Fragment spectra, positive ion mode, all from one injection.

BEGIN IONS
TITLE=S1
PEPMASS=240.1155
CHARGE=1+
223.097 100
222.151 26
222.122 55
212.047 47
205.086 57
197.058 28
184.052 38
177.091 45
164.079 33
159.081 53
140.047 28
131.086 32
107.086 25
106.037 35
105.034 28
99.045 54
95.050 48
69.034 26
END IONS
Losses from the precursor: C4H8 to 184.052. By mass alone: 131.086 C10H11+, 107.086 C8H11+, 95.050 C6H7O+, 69.034 C4H5O+. Eluted at 205 s.

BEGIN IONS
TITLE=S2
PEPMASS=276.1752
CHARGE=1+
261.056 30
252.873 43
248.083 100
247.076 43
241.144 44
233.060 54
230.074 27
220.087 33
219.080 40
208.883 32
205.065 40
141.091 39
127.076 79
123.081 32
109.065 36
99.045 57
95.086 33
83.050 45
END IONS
By mass alone: 99.045 C5H7O2+, 95.086 C7H11+, 83.050 C5H7O+. Eluted at 205 s.

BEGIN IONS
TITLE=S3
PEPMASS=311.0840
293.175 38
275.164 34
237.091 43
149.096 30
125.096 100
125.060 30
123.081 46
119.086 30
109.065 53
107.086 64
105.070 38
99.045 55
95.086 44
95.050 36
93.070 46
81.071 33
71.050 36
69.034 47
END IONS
Ranked ion formulas (unconfirmed): C19H16ClO2+, score 0.41; C18H16O3P+, score 0.41. By mass alone: 119.086 C9H11+, 107.086 C8H11+, 105.070 C8H9+, 99.045 C5H7O2+, 95.086 C7H11+, 95.050 C6H7O+, 93.070 C7H9+, 81.071 C6H9+, 71.050 C4H7O+, 69.034 C4H5O+. Eluted at 202 s.

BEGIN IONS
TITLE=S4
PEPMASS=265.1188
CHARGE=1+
235.097 9
217.086 58
205.086 85 C12H13O3+ loss of CH4N2O
203.071 15 C12H11O3+ loss of CH6N2O
202.063 4
190.063 37 C11H10O3+•
187.076 4
173.060 100 C11H9O2+ loss of C2H8N2O2
161.060 4 C10H9O2+
157.065 4
156.057 17 C11H8O+•
155.061 9 C10H7N2+
147.081 5 C10H11O+
145.065 86 C10H9O+
129.070 4
117.070 40 C9H9+
115.055 19 C9H7+
103.055 5 C8H7+
END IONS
C13H17N2O4+; most likely C13H16N2O4 as [M+H]+. No structure assigned. Estimated probability 0.76. Eluted at 205 s.

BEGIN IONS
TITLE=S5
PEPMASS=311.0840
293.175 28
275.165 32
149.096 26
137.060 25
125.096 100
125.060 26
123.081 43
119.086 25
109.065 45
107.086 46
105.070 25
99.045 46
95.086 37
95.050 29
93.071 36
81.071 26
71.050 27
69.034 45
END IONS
Ranked ion formulas (unconfirmed): C19H16ClO2+, score 0.42; C18H16O3P+, score 0.38. By mass alone: 119.086 C9H11+, 107.086 C8H11+, 105.070 C8H9+, 99.045 C5H7O2+, 95.086 C7H11+, 95.050 C6H7O+, 93.071 C7H9+, 81.071 C6H9+, 71.050 C4H7O+, 69.034 C4H5O+. Eluted at 202 s.

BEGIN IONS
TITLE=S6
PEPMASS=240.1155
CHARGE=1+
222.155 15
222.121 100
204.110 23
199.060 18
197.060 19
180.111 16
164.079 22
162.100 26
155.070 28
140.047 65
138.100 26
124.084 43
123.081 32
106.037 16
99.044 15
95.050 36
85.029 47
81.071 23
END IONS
By mass alone: 95.050 C6H7O+, 81.071 C6H9+. Eluted at 199 s.

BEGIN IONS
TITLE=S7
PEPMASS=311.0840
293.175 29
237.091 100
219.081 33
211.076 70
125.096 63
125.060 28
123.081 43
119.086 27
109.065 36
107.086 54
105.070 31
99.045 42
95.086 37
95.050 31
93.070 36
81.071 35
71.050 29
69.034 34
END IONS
Ranked ion formulas (unconfirmed): C18H16O3P+, score 0.45; C19H16ClO2+, score 0.41. By mass alone: 119.086 C9H11+, 107.086 C8H11+, 105.070 C8H9+, 99.045 C5H7O2+, 95.086 C7H11+, 93.070 C7H9+, 81.071 C6H9+, 71.050 C4H7O+, 69.034 C4H5O+. Eluted at 203 s.

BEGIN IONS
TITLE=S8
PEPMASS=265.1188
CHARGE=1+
247.133 57
207.102 35 C12H15O3+ loss of CH2N2O
205.123 39
187.112 31
161.096 30 C11H13O+
145.101 30 C11H13+
135.081 27 C9H11O+
123.081 25 C8H11O+
121.065 27 C8H9O+ (*C(=O)Cc1ccccc1)
119.086 36 C9H11+
109.065 33 C7H9O+
107.086 27 C8H11+
105.070 34 C8H9+
99.045 100 C5H7O2+
95.086 24 C7H11+
95.050 35 C6H7O+
93.070 39 C7H9+ (*Cc1ccccc1)
71.050 36 C4H7O+
END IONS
[M+H]+ of C13H16N2O4, probably Phenylacetylglutamine, NC(=O)CCC(NC(=O)Cc1ccccc1)C(=O)O. Likely class: Carboxylic acids and derivatives. This scan alone may not settle the call. Estimated probability 0.75. Eluted at 199 s.
Candidates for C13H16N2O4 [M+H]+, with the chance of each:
- Phenylacetylglutamine, NC(=O)CCC(NC(=O)Cc1ccccc1)C(=O)O: 75%
- other: 25%

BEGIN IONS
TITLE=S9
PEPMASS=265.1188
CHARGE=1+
247.133 6
235.097 8
217.086 55
207.102 12 C12H15O3+ loss of CH2N2O
205.086 81 C12H13O3+ loss of CH4N2O
203.071 14 C12H11O3+ loss of CH6N2O
190.063 39 C11H10O3+•
173.060 100 C11H9O2+ loss of C2H8N2O2
161.096 7 C11H13O+
156.057 18 C11H8O+•
155.061 9 C10H7N2+
147.081 7 C10H11O+
145.065 88 C10H9O+
119.086 6 C9H11+
117.070 40 C9H9+
115.055 21 C9H7+
99.045 10 C5H7O2+
91.055 6 C7H7+
END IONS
C13H17N2O4+; most likely C13H16N2O4 as [M+H]+. No structure assigned. Estimated probability 0.76. Eluted at 204 s.

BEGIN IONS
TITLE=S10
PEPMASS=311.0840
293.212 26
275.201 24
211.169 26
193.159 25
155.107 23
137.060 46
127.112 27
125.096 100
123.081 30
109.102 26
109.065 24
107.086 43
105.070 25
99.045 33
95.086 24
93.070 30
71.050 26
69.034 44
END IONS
Ranked ion formulas (unconfirmed): C19H16ClO2+, score 0.39; C18H16O3P+, score 0.37. By mass alone: 109.102 C8H13+, 107.086 C8H11+, 105.070 C8H9+, 95.086 C7H11+, 93.070 C7H9+, 71.050 C4H7O+, 69.034 C4H5O+. Eluted at 200 s.

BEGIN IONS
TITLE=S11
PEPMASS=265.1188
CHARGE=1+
247.132 91
207.102 47 C12H15O3+ loss of CH2N2O
205.123 58
161.096 41 C11H13O+
145.101 42 C11H13+
145.065 41 C10H9O+
135.081 51 C9H11O+
123.081 45 C8H11O+
121.065 42 C8H9O+ (*C(=O)Cc1ccccc1)
119.086 48 C9H11+
109.065 55 C7H9O+
107.086 52 C8H11+
105.070 53 C8H9+
99.045 100 C5H7O2+
95.050 47 C6H7O+
93.070 61 C7H9+ (*Cc1ccccc1)
91.055 39 C7H7+ benzyl/tropylium
81.071 50 C6H9+
END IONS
[M+H]+ of C13H16N2O4, probably Phenylacetylglutamine, NC(=O)CCC(NC(=O)Cc1ccccc1)C(=O)O. Likely class: Carboxylic acids and derivatives. This scan alone may not settle the call. Estimated probability 0.75. Eluted at 201 s.
Candidates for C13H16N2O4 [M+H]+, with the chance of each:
- Phenylacetylglutamine, NC(=O)CCC(NC(=O)Cc1ccccc1)C(=O)O: 75%
- other: 25%

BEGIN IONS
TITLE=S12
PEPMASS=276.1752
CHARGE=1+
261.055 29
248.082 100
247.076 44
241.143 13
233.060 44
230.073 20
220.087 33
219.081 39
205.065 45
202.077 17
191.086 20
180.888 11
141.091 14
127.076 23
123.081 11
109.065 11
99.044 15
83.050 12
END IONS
By mass alone: 83.050 C5H7O+. Eluted at 205 s.

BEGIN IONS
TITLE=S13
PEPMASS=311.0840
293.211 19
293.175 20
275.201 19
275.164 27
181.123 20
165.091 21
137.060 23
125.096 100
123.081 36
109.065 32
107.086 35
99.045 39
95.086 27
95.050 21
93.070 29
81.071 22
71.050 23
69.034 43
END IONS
Ranked ion formulas (unconfirmed): C19H16ClO2+, score 0.45; C18H16O3P+, score 0.41. By mass alone: 107.086 C8H11+, 99.045 C5H7O2+, 95.086 C7H11+, 95.050 C6H7O+, 93.070 C7H9+, 81.071 C6H9+, 71.050 C4H7O+, 69.034 C4H5O+. Eluted at 201 s.

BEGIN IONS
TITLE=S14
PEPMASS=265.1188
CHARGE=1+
247.133 99
207.102 74 C12H15O3+ loss of CH2N2O
205.123 61
205.086 72 C12H13O3+ loss of CH4N2O
187.112 48
173.060 63 C11H9O2+ loss of C2H8N2O2
161.096 57 C11H13O+
145.065 66 C10H9O+
135.081 59 C9H11O+
123.081 46 C8H11O+
119.086 49 C9H11+
117.070 43 C9H9+
109.065 53 C7H9O+
107.086 46 C8H11+
105.070 47 C8H9+
99.045 100 C5H7O2+
95.050 51 C6H7O+
93.070 66 C7H9+
END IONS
Best ion formula, uncertain: C13H17N2O4+. Estimated probability 0.60. Eluted at 202 s.

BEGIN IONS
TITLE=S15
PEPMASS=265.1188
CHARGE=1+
247.133 95
207.102 65 C12H15O3+ loss of CH2N2O
205.123 67
205.086 60 C12H13O3+ loss of CH4N2O
187.112 48
173.060 57 C11H9O2+ loss of C2H8N2O2
161.097 50 C11H13O+
145.065 64 C10H9O+
135.081 62 C9H11O+
123.081 55 C8H11O+
121.065 46 C8H9O+ (*C(=O)Cc1ccccc1)
119.086 57 C9H11+
109.065 61 C7H9O+
107.086 46 C8H11+
105.070 54 C8H9+
99.045 100 C5H7O2+
95.050 57 C6H7O+
93.070 63 C7H9+ (*Cc1ccccc1)
END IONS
[M+H]+ of C13H16N2O4, probably Phenylacetylglutamine, NC(=O)CCC(NC(=O)Cc1ccccc1)C(=O)O. Likely class: Carboxylic acids and derivatives. This scan alone may not settle the call. Estimated probability 0.75. Eluted at 201 s.
Candidates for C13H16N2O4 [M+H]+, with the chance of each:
- Phenylacetylglutamine, NC(=O)CCC(NC(=O)Cc1ccccc1)C(=O)O: 75%
- other: 25%

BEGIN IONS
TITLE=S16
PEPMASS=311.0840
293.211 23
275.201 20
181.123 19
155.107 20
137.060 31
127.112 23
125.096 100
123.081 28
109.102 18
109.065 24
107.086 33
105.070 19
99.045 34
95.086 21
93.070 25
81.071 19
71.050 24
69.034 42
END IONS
Ranked ion formulas (unconfirmed): C18H16O3P+, score 0.42; C19H16ClO2+, score 0.41. By mass alone: 109.102 C8H13+, 107.086 C8H11+, 105.070 C8H9+, 99.045 C5H7O2+, 95.086 C7H11+, 93.070 C7H9+, 81.071 C6H9+, 71.050 C4H7O+, 69.034 C4H5O+. Eluted at 200 s.

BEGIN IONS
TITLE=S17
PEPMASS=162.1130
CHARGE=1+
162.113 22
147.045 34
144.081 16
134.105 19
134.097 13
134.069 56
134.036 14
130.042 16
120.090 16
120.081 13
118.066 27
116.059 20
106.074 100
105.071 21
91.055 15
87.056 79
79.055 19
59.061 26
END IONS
Composition C7H16NO3+; not identified further. Much of the strong signal is not assigned to this ion. Eluted at 200 s.

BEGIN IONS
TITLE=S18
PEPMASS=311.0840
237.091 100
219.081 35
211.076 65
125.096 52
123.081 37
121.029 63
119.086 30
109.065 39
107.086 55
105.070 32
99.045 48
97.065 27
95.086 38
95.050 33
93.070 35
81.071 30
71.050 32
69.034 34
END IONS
Ranked ion formulas (unconfirmed): C18H16O3P+, score 0.54; C19H16ClO2+, score 0.43. Top candidate: [M+H]+ of C18H15O3P. Under C18H16O3P+: assigned ions: 119.086 C9H11+, 107.086 C8H11+, 105.070 C8H9+, 93.070 C7H9+, 81.071 C6H9+. Eluted at 204 s.

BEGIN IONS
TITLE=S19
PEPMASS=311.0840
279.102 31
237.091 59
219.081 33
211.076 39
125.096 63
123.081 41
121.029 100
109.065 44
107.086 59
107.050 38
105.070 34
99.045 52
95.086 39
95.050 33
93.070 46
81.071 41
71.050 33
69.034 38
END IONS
Ranked ion formulas (unconfirmed): C18H16O3P+, score 0.52; C19H16ClO2+, score 0.13. Top candidate: [M+H]+ of C18H15O3P. Under C18H16O3P+: peaks explained: 107.086 C8H11+, 105.070 C8H9+, 93.070 C7H9+, 81.071 C6H9+. Eluted at 205 s.

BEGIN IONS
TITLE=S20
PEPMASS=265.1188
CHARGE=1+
247.134 60
207.102 38 C12H15O3+ loss of CH2N2O
205.123 41
187.112 29
159.117 26 C12H15+
147.081 27 C10H11O+
145.101 30 C11H13+
135.081 28 C9H11O+
121.065 28 C8H9O+ (*C(=O)Cc1ccccc1)
119.086 37 C9H11+
109.065 37 C7H9O+
107.086 28 C8H11+
105.070 33 C8H9+
99.045 100 C5H7O2+
95.050 29 C6H7O+
93.070 44 C7H9+ (*Cc1ccccc1)
81.071 29 C6H9+
71.050 35 C4H7O+
END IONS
[M+H]+ of C13H16N2O4, probably Phenylacetylglutamine, NC(=O)CCC(NC(=O)Cc1ccccc1)C(=O)O. Likely class: Carboxylic acids and derivatives. This scan alone may not settle the call. Estimated probability 0.75. Eluted at 199 s.
Candidates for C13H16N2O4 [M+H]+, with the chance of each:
- Phenylacetylglutamine, NC(=O)CCC(NC(=O)Cc1ccccc1)C(=O)O: 75%
- other: 25%

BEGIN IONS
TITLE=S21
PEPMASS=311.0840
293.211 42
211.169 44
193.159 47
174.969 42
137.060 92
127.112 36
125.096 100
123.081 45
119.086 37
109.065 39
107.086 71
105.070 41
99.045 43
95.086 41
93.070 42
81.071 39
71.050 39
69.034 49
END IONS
Ranked ion formulas (unconfirmed): C19H16ClO2+, score 0.37; C18H16O3P+, score 0.30. By mass alone: 119.086 C9H11+, 107.086 C8H11+, 105.070 C8H9+, 95.086 C7H11+, 93.070 C7H9+, 81.071 C6H9+, 71.050 C4H7O+, 69.034 C4H5O+. Eluted at 199 s.

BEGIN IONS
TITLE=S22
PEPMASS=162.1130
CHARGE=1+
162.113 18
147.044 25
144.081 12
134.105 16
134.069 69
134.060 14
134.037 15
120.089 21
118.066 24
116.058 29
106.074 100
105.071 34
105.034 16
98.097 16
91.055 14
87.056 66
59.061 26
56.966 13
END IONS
Composition C7H16NO3+; not identified further. Much of the strong signal is not assigned to this ion. Eluted at 201 s.

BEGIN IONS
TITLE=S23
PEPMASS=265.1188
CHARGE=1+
247.134 64
207.102 36 C12H15O3+ loss of CH2N2O
205.123 45
187.112 35
161.096 36 C11H13O+
145.101 32 C11H13+
135.081 31 C9H11O+
123.081 31 C8H11O+
121.065 38 C8H9O+ (*C(=O)Cc1ccccc1)
119.086 40 C9H11+
109.065 45 C7H9O+
107.086 34 C8H11+
105.070 43 C8H9+
99.045 100 C5H7O2+
95.050 37 C6H7O+
93.071 46 C7H9+ (*Cc1ccccc1)
81.071 34 C6H9+
71.050 34 C4H7O+
END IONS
[M+H]+ of C13H16N2O4, probably Phenylacetylglutamine, NC(=O)CCC(NC(=O)Cc1ccccc1)C(=O)O. Likely class: Carboxylic acids and derivatives. This scan alone may not settle the call. Estimated probability 0.75. Eluted at 200 s.
Candidates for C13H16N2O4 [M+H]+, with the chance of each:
- Phenylacetylglutamine, NC(=O)CCC(NC(=O)Cc1ccccc1)C(=O)O: 75%
- other: 25%

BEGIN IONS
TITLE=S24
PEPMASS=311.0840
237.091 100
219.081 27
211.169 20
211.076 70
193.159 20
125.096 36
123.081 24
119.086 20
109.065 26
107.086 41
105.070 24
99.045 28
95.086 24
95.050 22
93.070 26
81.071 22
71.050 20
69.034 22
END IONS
Ranked ion formulas (unconfirmed): C18H16O3P+, score 0.46; C19H16ClO2+, score 0.41. By mass alone: 119.086 C9H11+, 107.086 C8H11+, 105.070 C8H9+, 99.045 C5H7O2+, 95.086 C7H11+, 95.050 C6H7O+, 93.070 C7H9+, 81.071 C6H9+, 71.050 C4H7O+, 69.034 C4H5O+. Eluted at 204 s.

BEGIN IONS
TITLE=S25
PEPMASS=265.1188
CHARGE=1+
247.133 41
217.086 24
207.102 100 C12H15O3+ loss of CH2N2O
205.122 29
205.086 38 C12H13O3+ loss of CH4N2O
189.091 26 C12H13O2+ loss of CH4N2O2
187.112 25
173.060 38 C11H9O2+ loss of C2H8N2O2
161.096 55 C11H13O+
147.081 39 C10H11O+
145.065 42 C10H9O+
119.086 32 C9H11+
117.070 25 C9H9+
109.065 29 C7H9O+
105.070 36 C8H9+
99.045 75 C5H7O2+
95.050 23 C6H7O+
93.070 30 C7H9+ (*Cc1ccccc1)
END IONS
[M+H]+ of C13H16N2O4, probably Phenylacetylglutamine, NC(=O)CCC(NC(=O)Cc1ccccc1)C(=O)O. Likely class: Carboxylic acids and derivatives. This scan alone may not settle the call. Estimated probability 0.75. Eluted at 204 s.
Candidates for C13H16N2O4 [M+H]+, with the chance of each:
- Phenylacetylglutamine, NC(=O)CCC(NC(=O)Cc1ccccc1)C(=O)O: 75%
- other: 25%

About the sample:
Source given for the study: chemicals
Mass spectrometer: Q Exactive Plus
Preparation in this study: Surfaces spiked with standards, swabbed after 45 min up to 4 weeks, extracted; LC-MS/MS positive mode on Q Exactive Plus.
Time: 10080 min
Material: carnitine
Setting: Floor surface
Dose: 100 uM
Project: Swabbing Project Massive Documents data
Tags: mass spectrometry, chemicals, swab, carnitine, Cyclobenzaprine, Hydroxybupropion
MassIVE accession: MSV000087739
